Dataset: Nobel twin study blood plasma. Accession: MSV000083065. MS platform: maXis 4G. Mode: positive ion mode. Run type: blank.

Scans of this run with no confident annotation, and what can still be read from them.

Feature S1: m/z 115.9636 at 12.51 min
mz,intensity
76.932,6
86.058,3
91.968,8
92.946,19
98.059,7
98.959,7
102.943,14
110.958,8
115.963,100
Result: Reads as inorganic or metal-containing ion. Confidence 0.80.

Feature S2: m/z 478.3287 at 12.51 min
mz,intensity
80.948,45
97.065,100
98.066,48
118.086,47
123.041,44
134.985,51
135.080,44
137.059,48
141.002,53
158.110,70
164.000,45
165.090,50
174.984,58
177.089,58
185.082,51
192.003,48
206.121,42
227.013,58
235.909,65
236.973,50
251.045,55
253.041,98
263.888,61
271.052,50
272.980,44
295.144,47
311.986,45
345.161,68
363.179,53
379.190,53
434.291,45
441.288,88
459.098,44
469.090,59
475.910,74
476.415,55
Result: Tentative composition C24H49NO6P+. A better scan would help confirm this.

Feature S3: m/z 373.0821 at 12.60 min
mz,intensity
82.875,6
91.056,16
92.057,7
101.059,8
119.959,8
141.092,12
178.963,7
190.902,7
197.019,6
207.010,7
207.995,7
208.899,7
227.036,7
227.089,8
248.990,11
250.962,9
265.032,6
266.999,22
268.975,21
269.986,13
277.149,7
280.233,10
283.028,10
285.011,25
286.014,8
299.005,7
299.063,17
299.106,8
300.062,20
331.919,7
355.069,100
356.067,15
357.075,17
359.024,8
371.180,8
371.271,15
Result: Reads as siloxane background ion. A better scan would help confirm this. Confidence 0.93.

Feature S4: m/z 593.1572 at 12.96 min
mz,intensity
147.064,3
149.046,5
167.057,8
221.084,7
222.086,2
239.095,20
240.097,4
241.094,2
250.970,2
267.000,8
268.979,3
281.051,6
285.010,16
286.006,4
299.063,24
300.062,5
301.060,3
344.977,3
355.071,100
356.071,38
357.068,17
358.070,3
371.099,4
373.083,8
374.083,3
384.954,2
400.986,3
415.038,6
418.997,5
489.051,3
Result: Reads as siloxane background ion. Confidence 0.95.

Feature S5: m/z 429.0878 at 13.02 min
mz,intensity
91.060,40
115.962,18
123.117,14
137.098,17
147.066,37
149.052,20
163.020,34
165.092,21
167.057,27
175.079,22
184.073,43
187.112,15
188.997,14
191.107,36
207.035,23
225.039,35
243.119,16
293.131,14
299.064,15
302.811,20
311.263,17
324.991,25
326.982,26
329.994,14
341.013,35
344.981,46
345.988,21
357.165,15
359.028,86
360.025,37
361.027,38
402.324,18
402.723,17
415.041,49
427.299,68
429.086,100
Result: Losses from the precursor: C5H8 to 361.027.

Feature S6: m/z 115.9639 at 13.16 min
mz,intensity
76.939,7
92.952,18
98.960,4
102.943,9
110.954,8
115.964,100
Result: Reads as inorganic or metal-containing ion. Confidence 0.65.

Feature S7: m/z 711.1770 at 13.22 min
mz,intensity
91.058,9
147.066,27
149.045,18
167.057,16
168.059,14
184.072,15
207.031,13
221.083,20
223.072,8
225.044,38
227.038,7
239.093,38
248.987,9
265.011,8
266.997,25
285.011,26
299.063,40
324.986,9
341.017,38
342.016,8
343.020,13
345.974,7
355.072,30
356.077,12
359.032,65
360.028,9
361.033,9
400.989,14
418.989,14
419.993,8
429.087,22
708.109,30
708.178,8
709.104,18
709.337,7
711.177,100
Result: Reads as siloxane background ion. Confidence 0.95.

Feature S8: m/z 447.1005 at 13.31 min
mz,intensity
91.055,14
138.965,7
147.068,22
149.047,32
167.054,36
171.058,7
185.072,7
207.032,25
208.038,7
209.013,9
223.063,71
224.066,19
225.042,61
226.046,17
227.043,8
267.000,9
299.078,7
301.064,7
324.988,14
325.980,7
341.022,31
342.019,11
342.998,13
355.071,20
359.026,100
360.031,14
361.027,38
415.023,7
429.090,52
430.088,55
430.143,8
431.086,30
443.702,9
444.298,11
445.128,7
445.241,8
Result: Reads as siloxane background ion. Confidence 0.95.

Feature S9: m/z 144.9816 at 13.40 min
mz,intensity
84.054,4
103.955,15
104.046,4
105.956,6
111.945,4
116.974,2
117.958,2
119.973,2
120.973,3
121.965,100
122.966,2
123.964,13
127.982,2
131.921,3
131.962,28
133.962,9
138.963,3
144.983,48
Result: Reads as inorganic or metal-containing ion. Confidence 0.80.

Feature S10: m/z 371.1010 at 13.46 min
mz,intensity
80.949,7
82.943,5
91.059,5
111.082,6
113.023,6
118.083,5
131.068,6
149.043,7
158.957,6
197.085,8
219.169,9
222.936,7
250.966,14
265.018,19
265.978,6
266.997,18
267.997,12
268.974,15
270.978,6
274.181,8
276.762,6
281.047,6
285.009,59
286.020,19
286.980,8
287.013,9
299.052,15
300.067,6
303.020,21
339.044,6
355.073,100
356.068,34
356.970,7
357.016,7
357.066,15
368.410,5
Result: Reads as siloxane background ion. A better scan would help confirm this. Confidence 0.93.

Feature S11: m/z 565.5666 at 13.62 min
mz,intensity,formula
281.295,19,C18H37N2+
282.279,93,C18H36NO+
283.282,21,
284.285,3,
299.306,12,C18H39N2O+
309.326,20,C20H41N2+
310.310,100,C20H40NO+
311.313,19,
312.315,3,
327.338,13,C20H43N2O+
328.341,3,
565.567,65,precursor
Result: Likely N-[2-(hexadecanoylamino)ethyl]octadecanamide, CCCCCCCCCCCCCCCCCC(=O)NCCNC(=O)CCCCCCCCCCCCCCC or a close isomer (C36H72N2O2, [M+H]+). Likely class: Fatty Acyls. Confidence 0.73.
Structure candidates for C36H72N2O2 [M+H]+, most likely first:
N-[2-(hexadecanoylamino)ethyl]octadecanamide, CCCCCCCCCCCCCCCCCC(=O)NCCNC(=O)CCCCCCCCCCCCCCC 73%
not listed 27%

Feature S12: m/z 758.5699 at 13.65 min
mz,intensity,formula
86.095,2,
125.000,7,C2H6O4P+
184.073,100,C5H15NO4P+
185.077,6,
758.568,23,precursor
Result: A weak lead: PC 34:2, C42H80NO8P, [M+H]+. Confidence 0.54.

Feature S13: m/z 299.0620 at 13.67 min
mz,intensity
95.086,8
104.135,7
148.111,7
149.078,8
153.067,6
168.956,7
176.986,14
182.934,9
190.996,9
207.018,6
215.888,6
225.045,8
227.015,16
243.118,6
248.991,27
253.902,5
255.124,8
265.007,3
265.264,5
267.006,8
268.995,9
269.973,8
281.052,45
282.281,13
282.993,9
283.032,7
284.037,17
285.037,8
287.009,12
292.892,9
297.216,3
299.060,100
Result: Tentative composition C20H12OP+. May be an in-source fragment.

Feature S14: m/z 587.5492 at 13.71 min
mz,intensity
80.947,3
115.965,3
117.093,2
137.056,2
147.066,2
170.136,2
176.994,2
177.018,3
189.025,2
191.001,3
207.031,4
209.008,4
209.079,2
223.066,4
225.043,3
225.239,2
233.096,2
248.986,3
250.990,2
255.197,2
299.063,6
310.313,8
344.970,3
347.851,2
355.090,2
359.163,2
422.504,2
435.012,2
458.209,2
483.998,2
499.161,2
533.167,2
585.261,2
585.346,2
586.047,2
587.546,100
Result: Ion formula C36H72N2NaO2+; adduct and structure open. This ion alone may not settle the call.

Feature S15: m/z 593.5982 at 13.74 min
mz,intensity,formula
133.087,3,
149.048,3,
207.029,5,
223.064,15,
225.042,12,
226.044,4,
227.019,2,
239.097,2,
251.097,17,
252.097,4,
267.996,3,
281.046,5,
282.052,4,
283.033,3,
297.083,4,
299.062,14,
301.057,6,
309.325,14,C20H41N2+
310.310,100,C20H40NO+
311.313,16,
312.317,3,
327.339,11,
328.334,3,
355.069,4,
593.595,41,precursor
Result: Tentatively CCCCCCCCCCCCCCCCCC(=O)NCCNC(=O)CCCCCCCCCCCCCCCCC or a related isomer (C38H76N2O2, [M+H]+). Confidence 0.51.
Structure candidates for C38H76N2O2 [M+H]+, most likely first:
CCCCCCCCCCCCCCCCCC(=O)NCCNC(=O)CCCCCCCCCCCCCCCCC 25%
not listed 75%

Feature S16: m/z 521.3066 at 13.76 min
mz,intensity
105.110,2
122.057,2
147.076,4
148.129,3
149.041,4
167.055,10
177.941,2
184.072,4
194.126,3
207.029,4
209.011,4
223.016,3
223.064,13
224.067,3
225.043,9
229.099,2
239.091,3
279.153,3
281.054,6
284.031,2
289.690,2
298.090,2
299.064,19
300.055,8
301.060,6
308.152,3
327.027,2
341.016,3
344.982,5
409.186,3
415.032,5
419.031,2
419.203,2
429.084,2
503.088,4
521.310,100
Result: Unassigned.
